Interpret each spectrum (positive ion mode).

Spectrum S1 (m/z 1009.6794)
111.044 <3>; 129.057 <2>; 135.118 <8> [C10H15+]; 147.067 <3>; 153.128 <56> [C10H17O+]; 154.131 <5>; 171.139 <100> [C10H19O2+]; 172.142 <8>; 189.149 <32> [C10H21O3+]; 190.152 <4>; 239.092 <6> [C12H15O5+]; 257.103 <4>; 275.111 <5> [C12H19O7+]; 293.123 <11> [C12H21O8+]; 341.268 <10> [C20H37O4+]; 342.274 <3>; 359.280 <16> [C20H39O5+]; 360.281 <3>
-> [2M+H]+ of C26H48O9; a weak lead is Rha-C10-C10, CCCCCCCC(CC(=O)O)OC(=O)CC(CCCCCCC)OC1OC(C)C(O)C(O)C1O or something close to it. This ion alone may not settle the call. Retention 324 s.

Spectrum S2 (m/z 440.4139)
85.069 <5>; 102.094 <5>; 121.070 <5>; 128.106 <3>; 160.117 <4>; 166.182 <4>; 183.142 <4>; 206.852 <4>; 230.114 <6>; 283.266 <39> [C18H35O2+]; 284.202 <6>; 284.280 <15>; 291.241 <4>; 300.293 <17> [C18H38NO2+]; 305.030 <5>; 323.010 <4>; 340.320 <100> [C21H42NO2+]; 340.749 <4>; 341.325 <22>; 366.347 <4>; 384.350 <3>; 422.399 <4>
-> Ion C27H54NO3+, likely [M+H]+ of C27H53NO3; structure open. Retention 324 s.
Structure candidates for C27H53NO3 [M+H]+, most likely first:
  CCCCCCCCCCCCCCCC(=O)OCCN1C(C)(C)CC(O)CC1(C)C (in silico), p=0.22
  other, p=0.78

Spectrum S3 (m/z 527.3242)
149.094 <3> [C8H14NaO+]; 151.038 <2>; 169.048 <8>; 183.099 <3> [C8H16NaO3+]; 187.060 <6> [C8H11O5+]; 211.132 <41>; 212.141 <4>; 227.098 <3>; 229.154 <3> [C14H22NaO+]; 283.257 <3>; 286.183 <2>; 305.134 <3>; 329.160 <9>; 357.189 <51>; 358.192 <16>; 359.190 <3>; 361.789 <3>; 381.263 <49>; 382.268 <12>; 391.160 <3>; 461.900 <2>; 527.320 <100> [precursor]
-> Likely Rha-C10-C10, CCCCCCCC(CC(=O)O)OC(=O)CC(CCCCCCC)OC1OC(C)C(O)C(O)C1O or a close isomer (C26H48O9, [M+Na]+). Likely class: Fatty Acyls. Retention 326 s.
Structure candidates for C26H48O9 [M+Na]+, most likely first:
  Rha-C10-C10, CCCCCCCC(CC(=O)O)OC(=O)CC(CCCCCCC)OC1OC(C)C(O)C(O)C1O, p=0.78
  other, p=0.22

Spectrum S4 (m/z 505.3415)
93.073 <3>; 97.062 <5>; 107.081 <8>; 111.114 <7>; 125.098 <7> [C8H13O+]; 135.117 <26> [C10H15+]; 136.118 <3>; 142.060 <4>; 153.127 <100> [C10H17O+]; 154.133 <17>; 155.068 <3>; 163.147 <6> [C12H19+]; 165.099 <2>; 171.137 <54> [C10H19O2+]; 172.139 <3>; 181.160 <5> [C12H21O+]; 189.142 <3>; 217.162 <2>; 229.100 <3>; 247.213 <3>; 381.183 <3>; 421.211 <3>
-> Likely Rha-C10-C10, CCCCCCCC(CC(=O)O)OC(=O)CC(CCCCCCC)OC1OC(C)C(O)C(O)C1O or a close isomer (C26H48O9, [M+H]+). Likely class: Fatty Acyls. Retention 327 s.
Structure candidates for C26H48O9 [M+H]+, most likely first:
  Rha-C10-C10, CCCCCCCC(CC(=O)O)OC(=O)CC(CCCCCCC)OC1OC(C)C(O)C(O)C1O, p=0.76
  other, p=0.24

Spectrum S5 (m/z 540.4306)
81.066 <3>; 102.091 <5> [C5H12NO+]; 123.119 <14> [C9H15+]; 256.164 <2>; 272.189 <2>; 283.265 <46> [C18H35O2+]; 284.270 <6>; 300.293 <5> [C18H38NO2+]; 340.321 <100> [C21H42NO2+]; 341.321 <32>; 366.328 <6>; 367.338 <4>; 540.426 <13> [precursor]
-> Ion C31H58NO6+, likely [M+H]+ of C31H57NO6; structure open. Likely class: Fatty Acyls. Retention 330 s.
Structure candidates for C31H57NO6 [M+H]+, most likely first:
  CCCCCCCCCCCCCCCC(=O)OCCN1C(C)(C)CC(OC(=O)CCC(=O)O)CC1(C)C (in silico), p=0.23
  other, p=0.77

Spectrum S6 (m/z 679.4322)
97.068 <5>; 111.046 <9> [C6H7O2+]; 129.055 <11> [C6H9O3+]; 135.118 <25> [C10H15+]; 136.121 <5>; 153.056 <8> [C8H9O3+]; 153.126 <79> [C10H17O+]; 154.130 <10>; 163.148 <51> [C12H19+]; 171.063 <18>; 171.138 <62> [C10H19O2+]; 172.139 <10>; 181.159 <76> [C12H21O+]; 182.162 <10>; 189.149 <7> [C10H21O3+]; 199.170 <100> [C12H23O2+]; 200.171 <7>; 213.077 <5> [C10H13O5+]; 239.092 <19> [C12H15O5+]; 257.103 <12> [C12H17O6+]; 275.113 <13> [C12H19O7+]; 293.121 <14> [C12H21O8+]
-> [M+H]+ of C34H62O13; a weak lead is CCCCCCCCCC(CC(=O)OC(CCCCCCC)CC(=O)O)OC1OC(C)C(O)C(O)C1OC1OC(C)C(O)C(O)C1O or something close to it. Likely class: Fatty Acyls. Retention 332 s.
Structure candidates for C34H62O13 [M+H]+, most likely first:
  CCCCCCCCCC(CC(=O)OC(CCCCCCC)CC(=O)O)OC1OC(C)C(O)C(O)C1OC1OC(C)C(O)C(O)C1O, p=0.18
  CCCCCCCCCC(CC(=O)O)OC(=O)CC(CCCCCCC)OC1OC(C)C(O)C(O)C1OC1OC(C)C(O)C(O)C1O, p=0.14
  other, p=0.68

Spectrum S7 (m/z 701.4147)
169.042 <9>; 187.062 <5> [C8H11O5+]; 211.131 <15>; 239.166 <8> [C14H23O3+]; 253.062 <6>; 315.105 <62>; 316.108 <7>; 333.116 <6>; 357.188 <7>; 375.245 <6>; 391.086 <5> [C13H20NaO12+]; 409.292 <100>; 410.298 <23>; 426.482 <6>; 503.247 <21>; 504.255 <13>; 531.272 <5> [C24H44NaO11+]; 537.220 <5>; 555.347 <30> [C28H52NaO9+]; 556.343 <9>; 557.368 <7>; 701.405 <100> [precursor]
-> [M+Na]+ of C34H62O13; a weak lead is CCCCCCCCCC(CC(=O)O)OC(=O)CC(CCCCCCC)OC1OC(C)C(O)C(O)C1OC1OC(C)C(O)C(O)C1O or something close to it. Likely class: Fatty Acyls. Retention 332 s.
Structure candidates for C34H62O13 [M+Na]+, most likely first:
  CCCCCCCCCC(CC(=O)O)OC(=O)CC(CCCCCCC)OC1OC(C)C(O)C(O)C1OC1OC(C)C(O)C(O)C1O, p=0.38
  other, p=0.62

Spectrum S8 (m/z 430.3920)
145.013 <9>; 167.078 <5>; 174.988 <5>; 225.075 <6>; 277.292 <8>; 297.280 <4> [C19H37O2+]; 300.957 <5>; 309.756 <5>; 311.295 <100> [C20H39O2+]; 312.288 <38> [C19H38NO2+]; 313.296 <9>; 317.136 <6>; 333.122 <6>; 403.091 <8>
-> [M]+ of C25H52NO4; a weak lead is bis(2-hydroxyethyl)-methyl-(2-octadecanoyloxyethyl)azanium, CCCCCCCCCCCCCCCCCC(=O)OCC[N+](C)(CCO)CCO or something close to it. A better scan would help confirm this. Retention 334 s.
Structure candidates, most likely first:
  bis(2-hydroxyethyl)-methyl-(2-octadecanoyloxyethyl)azanium, CCCCCCCCCCCCCCCCCC(=O)OCC[N+](C)(CCO)CCO as [M]+, p=0.53
  2-(2-prop-2-enoxyethoxy)ethyl octadecanoate, C=CCOCCOCCOC(=O)CCCCCCCCCCCCCCCCC as [M+NH4]+, p=0.03
  2-[2-[2-(methylamino)ethoxy]ethoxy]ethyl octadecanoate, CCCCCCCCCCCCCCCCCC(=O)OCCOCCOCCNC as [M+H]+, p=0.03
  other, p=0.41

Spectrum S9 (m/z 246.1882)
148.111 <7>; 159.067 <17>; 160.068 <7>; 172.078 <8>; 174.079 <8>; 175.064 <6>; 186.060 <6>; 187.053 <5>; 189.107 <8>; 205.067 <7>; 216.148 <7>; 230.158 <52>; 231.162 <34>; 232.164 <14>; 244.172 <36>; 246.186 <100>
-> Ion formula probably C16H24NO+. A better scan would help confirm this. Retention 337 s.

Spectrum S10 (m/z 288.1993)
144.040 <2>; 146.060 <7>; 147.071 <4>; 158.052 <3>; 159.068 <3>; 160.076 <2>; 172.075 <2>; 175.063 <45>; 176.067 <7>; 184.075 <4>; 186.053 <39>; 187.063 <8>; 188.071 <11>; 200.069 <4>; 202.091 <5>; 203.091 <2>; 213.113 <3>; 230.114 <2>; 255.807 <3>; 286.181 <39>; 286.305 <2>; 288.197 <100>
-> Composition C18H26NO2+; not identified further. Retention 338 s.

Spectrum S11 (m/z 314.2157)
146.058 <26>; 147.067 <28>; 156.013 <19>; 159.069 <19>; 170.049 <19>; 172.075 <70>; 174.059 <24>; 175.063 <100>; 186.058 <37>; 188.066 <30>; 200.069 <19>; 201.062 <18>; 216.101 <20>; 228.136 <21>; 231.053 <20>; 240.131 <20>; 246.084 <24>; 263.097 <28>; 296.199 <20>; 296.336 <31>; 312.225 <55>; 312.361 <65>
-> Ion formula probably C20H28NO2+. A better scan would help confirm this. Retention 339 s.

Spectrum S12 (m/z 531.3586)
81.066 <10>; 83.084 <4> [C6H11+]; 95.085 <12> [C7H11+]; 97.101 <8> [C7H13+]; 105.069 <4> [C8H9+]; 107.085 <8> [C8H11+]; 109.104 <7>; 119.088 <11>; 133.101 <5> [C10H13+]; 135.117 <42> [C10H15+]; 136.118 <4>; 137.132 <57> [C10H17+]; 153.128 <100> [C10H17O+]; 154.134 <13>; 155.140 <7>; 161.133 <62> [C12H17+]; 162.134 <7>; 171.138 <47> [C10H19O2+]; 172.143 <7>; 179.143 <40> [C12H19O+]; 180.146 <6>; 197.149 <7>
-> Ion C28H51O9+, likely [M+H]+ of C28H50O9; structure open. Retention 343 s.
Structure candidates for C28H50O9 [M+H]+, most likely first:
  CCCCCCC=CCC(CC(=O)OC(CCCCCCC)CC(=O)O)OC1OC(C)C(O)C(O)C1O, p=0.30
  CCCCCCC=CCC(CC(=O)O)OC(=O)CC(CCCCCCC)OC1OC(C)C(O)C(O)C1O (in silico), p=0.05
  other, p=0.65

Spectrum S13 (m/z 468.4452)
85.062 <3>; 102.089 <6>; 103.094 <2>; 109.101 <7> [C8H13+]; 123.119 <2>; 128.106 <3>; 311.295 <55> [C20H39O2+]; 312.296 <11>; 328.320 <16> [C20H42NO2+]; 329.326 <5>; 368.353 <100> [C23H46NO2+]; 369.354 <18>; 394.381 <2>; 426.109 <2>; 468.440 <20> [precursor]
-> [M+H]+ of C29H57NO3; a weak lead is CCCCCCCCCCCCCCCCCC(=O)OCCN1C(C)(C)CC(O)CC1(C)C or something close to it. Retention 349 s.
Structure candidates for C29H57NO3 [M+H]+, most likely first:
  CCCCCCCCCCCCCCCCCC(=O)OCCN1C(C)(C)CC(O)CC1(C)C, p=0.68
  other, p=0.32

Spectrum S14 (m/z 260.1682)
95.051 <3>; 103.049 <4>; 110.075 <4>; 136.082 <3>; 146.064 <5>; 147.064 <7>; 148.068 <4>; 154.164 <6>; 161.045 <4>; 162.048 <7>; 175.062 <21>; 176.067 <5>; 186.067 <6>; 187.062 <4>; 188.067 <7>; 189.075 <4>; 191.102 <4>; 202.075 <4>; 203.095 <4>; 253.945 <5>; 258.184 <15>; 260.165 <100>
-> Ion formula probably C16H22NO2+. A better scan would help confirm this. Retention 349 s.

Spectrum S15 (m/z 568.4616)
102.088 <11>; 123.117 <9> [C9H15+]; 196.131 <2>; 311.294 <47> [C20H39O2+]; 312.301 <2>; 328.324 <2>; 368.351 <100> [C23H46NO2+]; 369.356 <25>; 394.367 <3>
-> Ion C33H62NO6+, likely [M+H]+ of C33H61NO6; structure open. Retention 355 s.
Structure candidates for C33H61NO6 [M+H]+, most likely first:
  CCCCCCCCCCCCCCCCCC(=O)OCCN1C(C)(C)CC(OC(=O)CCC(=O)O)CC1(C)C (in silico), p=0.22
  other, p=0.78

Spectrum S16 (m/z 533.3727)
83.083 <7>; 95.080 <3>; 97.064 <18> [C6H9O+]; 107.085 <15> [C8H11+]; 109.101 <4>; 110.102 <3>; 111.085 <10>; 115.076 <6> [C6H11O2+]; 121.101 <4> [C9H13+]; 135.117 <35> [C10H15+]; 136.122 <8>; 153.127 <99> [C10H17O+]; 154.130 <11>; 163.148 <85> [C12H19+]; 164.155 <5>; 171.137 <42> [C10H19O2+]; 172.140 <3>; 181.158 <100> [C12H21O+]; 182.164 <7>; 199.169 <48> [C12H23O2+]; 200.173 <4>; 201.177 <4>
-> [M+H]+ of C28H52O9; a weak lead is CCCCCCCCCC(CC(=O)OC(CCCCCCC)CC(=O)O)OC1OC(C)C(O)C(O)C1O or something close to it. Likely class: Fatty Acyls. Retention 355 s.
Structure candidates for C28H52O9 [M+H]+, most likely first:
  CCCCCCCCCC(CC(=O)OC(CCCCCCC)CC(=O)O)OC1OC(C)C(O)C(O)C1O, p=0.26
  CCCCCCCCCC(CC(=O)O)OC(=O)CC(CCCCCCC)OC1OC(C)C(O)C(O)C1O, p=0.18
  other, p=0.56

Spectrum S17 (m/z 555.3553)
169.050 <3> [C8H9O4+]; 187.057 <7> [C6H12NaO5+]; 189.011 <2>; 211.130 <38>; 212.129 <3>; 239.162 <10>; 244.122 <2>; 271.191 <3> [C15H27O4+]; 273.142 <2>; 291.146 <2> [C13H23O7+]; 323.147 <2> [C15H24NaO6+]; 325.190 <2>; 357.188 <40>; 358.197 <4>; 359.193 <2>; 378.400 <2>; 385.214 <8>; 386.212 <2>; 409.292 <42> [C22H42NaO5+]; 410.296 <11>; 508.040 <2>; 555.349 <100> [precursor]
-> [M+Na]+ of C28H52O9; a weak lead is CCCCCCCCCC(CC(=O)O)OC(=O)CC(CCCCCCC)OC1OC(C)C(O)C(O)C1O or something close to it. Retention 357 s.
Structure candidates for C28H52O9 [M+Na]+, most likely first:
  CCCCCCCCCC(CC(=O)O)OC(=O)CC(CCCCCCC)OC1OC(C)C(O)C(O)C1O, p=0.40
  CCCCCCCCCC(CC(=O)OC(CCCCCCC)CC(=O)O)OC1OC(C)C(O)C(O)C1O, p=0.15
  other, p=0.45

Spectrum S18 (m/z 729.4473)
111.040 <17> [C4H8NaO2+]; 130.061 <7>; 213.076 <7> [C10H13O5+]; 225.056 <7> [C14H9O3+]; 239.162 <25>; 263.039 <10>; 290.121 <7>; 315.104 <100>; 316.117 <14>; 333.115 <14>; 376.320 <8>; 385.204 <15>; 394.083 <7>; 437.324 <90>; 438.327 <19>; 446.968 <11>; 452.374 <8>; 531.281 <35>; 532.291 <14>; 583.384 <75>; 584.391 <8>; 613.408 <7>
-> Ion C36H66NaO13+, likely [M+Na]+ of C36H66O13; structure open. Retention 361 s.
Structure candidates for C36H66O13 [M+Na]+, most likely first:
  CCCCCCCCCC(CC(=O)O)OC(=O)CC(CCCCCCCCC)OC1OC(C)C(O)C(O)C1OC1OC(C)C(O)C(O)C1O, p=0.48
  other, p=0.52

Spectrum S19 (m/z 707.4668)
83.084 <5> [C6H11+]; 85.028 <7> [C4H5O2+]; 129.054 <5> [C6H9O3+]; 153.052 <13>; 153.127 <9> [C10H17O+]; 163.148 <79> [C12H19+]; 164.148 <6>; 171.064 <8> [C8H11O4+]; 171.136 <5>; 181.159 <90> [C12H21O+]; 182.164 <11>; 191.177 <6> [C14H23+]; 199.169 <100> [C12H23O2+]; 200.169 <29>; 201.076 <8> [C9H13O5+]; 217.177 <10>; 239.090 <17> [C12H15O5+]; 257.101 <5> [C12H17O6+]; 275.117 <6>; 293.121 <9> [C12H21O8+]; 365.264 <17>; 366.267 <6>
-> Ion formula probably C36H67O13+. A better scan would help confirm this. Retention 362 s.
Structure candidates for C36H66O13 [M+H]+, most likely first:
  CCCCCCCCCC(CC(=O)O)OC(=O)CC(CCCCCCCCC)OC1OC(C)C(O)C(O)C1OC1OC(C)C(O)C(O)C1O, p=0.12
  other, p=0.88

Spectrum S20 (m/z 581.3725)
187.058 <11>; 224.062 <10>; 239.162 <56>; 240.170 <11>; 293.157 <12> [C13H25O7+]; 311.295 <27> [C20H39O2+]; 327.169 <9>; 342.175 <11>; 368.348 <20>; 369.365 <18>; 385.218 <70>; 386.207 <10>; 387.212 <12>; 395.247 <13> [C22H35O6+]; 411.142 <10>; 417.304 <13>; 435.308 <100> [C24H44NaO5+]; 436.299 <34>; 475.352 <10>; 519.263 <12>; 561.936 <13>; 563.342 <10>
-> Ion C30H54NaO9+, likely [M+Na]+ of C30H54O9; structure open. A better scan would help confirm this. Retention 374 s.
Structure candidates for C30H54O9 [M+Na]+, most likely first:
  CCCCCCCC=CC(CC(=O)O)OC(=O)CC(CCCCCCCCC)OC1OC(C)C(O)C(O)C1O (in silico), p=0.11
  CCCCCCC=CCCCC(CC(=O)OC(CCCCCCC)CC(=O)O)OC1OC(C)C(O)C(O)C1O, p=0.04
  other, p=0.85

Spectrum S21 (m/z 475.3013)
147.116 <2>; 172.083 <2>; 175.022 <4>; 215.061 <4>; 226.809 <3>; 227.068 <3>; 251.045 <100> [C12H12O4P+]; 252.051 <14>; 260.158 <3>; 307.108 <86> [C16H20O4P+]; 308.110 <10>; 309.124 <4>; 314.226 <3>; 327.111 <4>; 363.173 <69> [C20H28O4P+]; 364.172 <18>; 365.183 <4>; 381.169 <3>; 412.306 <2>; 414.327 <3>; 473.339 <4>; 475.300 <3> [precursor]
-> Ion C28H44O4P+, likely [M+H]+ of C28H43O4P; structure open. Likely class: Organic phosphoric acids and derivatives. Retention 376 s.
Structure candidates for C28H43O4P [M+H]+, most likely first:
  bis(2,4-ditert-butylphenyl) hydrogen phosphate, CC(C)(C)c1ccc(OP(=O)(O)Oc2ccc(C(C)(C)C)cc2C(C)(C)C)c(C(C)(C)C)c1, p=0.30
  bis(2,6-ditert-butylphenyl) hydrogen phosphate, CC(C)(C)c1cccc(C(C)(C)C)c1OP(=O)(O)Oc1c(C(C)(C)C)cccc1C(C)(C)C, p=0.07
  CC(C)(C)CC(C)(C)c1ccc(OP(=O)(O)Oc2ccc(C(C)(C)CC(C)(C)C)cc2)cc1, p=0.04
  bis(3,5-ditert-butylphenyl) hydrogen phosphate, CC(C)(C)c1cc(OP(=O)(O)Oc2cc(C(C)(C)C)cc(C(C)(C)C)c2)cc(C(C)(C)C)c1, p=0.03
  other, p=0.56

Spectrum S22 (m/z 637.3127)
83.050 <8> [C5H7O+]; 84.049 <6>; 105.071 <8> [C8H9+]; 147.114 <17>; 175.014 <6> [C6H8O4P+]; 221.039 <7>; 227.046 <7> [C10H12O4P+]; 239.052 <15>; 295.112 <9>; 313.120 <6>; 337.022 <69>; 338.031 <8>; 393.088 <38> [C15H23O8P2+]; 394.090 <6>; 469.113 <16> [C21H27O8P2+]; 470.120 <9>; 525.180 <25> [C25H35O8P2+]; 526.187 <15>; 581.242 <100> [C29H43O8P2+ (C4H8 lost)]; 582.244 <35>; 583.248 <10>; 637.309 <18> [precursor]
-> Ion formula probably C33H51O8P2+. Retention 384 s.
Structure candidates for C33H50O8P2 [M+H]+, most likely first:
  CC(C)(C)c1ccc(OP2(=O)OCC3(CO2)COP(=O)(Oc2ccc(C(C)(C)C)cc2C(C)(C)C)OC3)c(C(C)(C)C)c1, p=0.47
  other, p=0.53

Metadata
Source: Pseudomonas aeruginosa
Acquired on: microTOF LC
Run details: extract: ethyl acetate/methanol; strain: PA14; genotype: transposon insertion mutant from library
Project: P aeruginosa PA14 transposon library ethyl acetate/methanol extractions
